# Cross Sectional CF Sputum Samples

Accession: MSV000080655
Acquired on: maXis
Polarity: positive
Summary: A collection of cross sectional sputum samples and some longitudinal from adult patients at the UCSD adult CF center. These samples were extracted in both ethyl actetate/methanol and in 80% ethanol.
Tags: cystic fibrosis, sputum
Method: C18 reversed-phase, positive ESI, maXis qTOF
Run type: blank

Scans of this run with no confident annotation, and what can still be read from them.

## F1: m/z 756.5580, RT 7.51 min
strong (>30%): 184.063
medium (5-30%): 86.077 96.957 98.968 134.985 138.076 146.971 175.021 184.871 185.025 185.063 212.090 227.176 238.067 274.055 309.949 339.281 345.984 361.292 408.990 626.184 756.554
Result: Ion formula probably C42H79NO8P+. A better scan would help confirm this. Much of the strong signal is not assigned to this ion.

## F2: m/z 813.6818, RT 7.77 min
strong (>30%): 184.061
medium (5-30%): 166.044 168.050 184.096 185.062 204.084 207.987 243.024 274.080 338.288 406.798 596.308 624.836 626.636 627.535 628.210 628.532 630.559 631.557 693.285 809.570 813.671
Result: Ion formula probably C47H94N2O6P+. A better scan would help confirm this.

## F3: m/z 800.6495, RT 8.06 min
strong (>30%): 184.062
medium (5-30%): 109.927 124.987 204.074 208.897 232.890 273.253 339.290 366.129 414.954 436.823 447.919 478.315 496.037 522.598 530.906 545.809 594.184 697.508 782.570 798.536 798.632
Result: Ion formula probably C46H91NO7P+. A better scan would help confirm this. Much of the strong signal is not assigned to this ion.

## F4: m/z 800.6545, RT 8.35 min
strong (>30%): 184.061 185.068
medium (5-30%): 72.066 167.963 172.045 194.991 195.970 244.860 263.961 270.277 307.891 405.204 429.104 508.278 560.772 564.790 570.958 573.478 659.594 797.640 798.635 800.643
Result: Ion formula probably C46H91NO7P+. A better scan would help confirm this.

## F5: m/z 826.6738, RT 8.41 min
strong (>30%): 184.060
medium (5-30%): 120.953 176.056 185.064 198.203 322.877 335.002 360.201 438.845 474.961 480.915 547.497 574.202 603.520 608.948 726.547 [C41H77NO7P+] 765.430 768.595 [C44H83NO7P+] 782.596 795.103 824.653 826.663 [C48H93NO7P+ (precursor)]
Result: Ion formula probably C48H93NO7P+. A better scan would help confirm this.

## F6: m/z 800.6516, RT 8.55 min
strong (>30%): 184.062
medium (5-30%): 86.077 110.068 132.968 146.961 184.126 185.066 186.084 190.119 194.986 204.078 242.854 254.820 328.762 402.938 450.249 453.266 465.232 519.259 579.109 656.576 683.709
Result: Ion formula probably C46H91NO7P+. A better scan would help confirm this.

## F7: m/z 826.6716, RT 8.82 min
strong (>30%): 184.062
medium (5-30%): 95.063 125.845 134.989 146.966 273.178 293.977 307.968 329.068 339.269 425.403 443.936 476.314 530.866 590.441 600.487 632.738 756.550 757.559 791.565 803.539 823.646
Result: Ion formula probably C48H93NO7P+. A better scan would help confirm this. Much of the strong signal is not assigned to this ion.

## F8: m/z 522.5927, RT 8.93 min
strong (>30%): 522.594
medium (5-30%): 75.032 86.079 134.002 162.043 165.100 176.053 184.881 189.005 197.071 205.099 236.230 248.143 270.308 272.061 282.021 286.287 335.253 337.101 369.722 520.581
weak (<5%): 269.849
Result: Ion formula probably C36H76N+. A better scan would help confirm this.

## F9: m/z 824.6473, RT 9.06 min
strong (>30%): 184.061
medium (5-30%): 80.931 87.080 [C5H11O+] 104.989 146.967 175.121 183.051 183.816 184.153 185.066 274.079 305.989 357.140 381.837 437.180 446.713 550.795 573.459 617.588 [C41H77O3+] 767.515 822.002 824.659 [C48H91NO7P+ (precursor)]
Result: Tentatively the lipid PC O-40:4 (C48H90NO7P, [M+H]+). A better scan would help confirm this.

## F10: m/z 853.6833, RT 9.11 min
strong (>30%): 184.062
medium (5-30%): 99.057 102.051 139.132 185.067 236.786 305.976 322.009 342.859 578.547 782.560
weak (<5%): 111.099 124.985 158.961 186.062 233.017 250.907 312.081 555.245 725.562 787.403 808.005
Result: Tentatively the lipid PC O-42:4 (C50H94NO7P, [M+H]+). What was isolated is the M+1 isotope of that ion.

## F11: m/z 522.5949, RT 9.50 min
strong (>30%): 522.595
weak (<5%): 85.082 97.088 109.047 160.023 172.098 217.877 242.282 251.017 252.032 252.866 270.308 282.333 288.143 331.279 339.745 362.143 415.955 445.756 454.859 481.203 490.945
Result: Ion formula probably C36H76N+. A better scan would help confirm this.

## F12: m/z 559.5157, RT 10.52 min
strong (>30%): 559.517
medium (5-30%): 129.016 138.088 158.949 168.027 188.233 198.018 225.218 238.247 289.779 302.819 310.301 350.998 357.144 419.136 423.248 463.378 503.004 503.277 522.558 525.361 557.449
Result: Ion formula probably C34H68N2NaO2+. Another ion of the same compound would help confirm this.

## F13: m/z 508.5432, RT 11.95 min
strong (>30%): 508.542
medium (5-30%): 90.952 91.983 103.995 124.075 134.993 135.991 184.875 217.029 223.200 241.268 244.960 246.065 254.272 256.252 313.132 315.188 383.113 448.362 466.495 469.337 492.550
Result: Ion formula probably C34H70NO+. A better scan would help confirm this.

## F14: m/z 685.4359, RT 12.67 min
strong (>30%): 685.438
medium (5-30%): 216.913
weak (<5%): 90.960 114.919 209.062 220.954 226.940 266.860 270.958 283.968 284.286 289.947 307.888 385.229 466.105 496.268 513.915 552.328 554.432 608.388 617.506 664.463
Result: Ion formula probably C42H63NaO4P+. Another ion of the same compound would help confirm this.
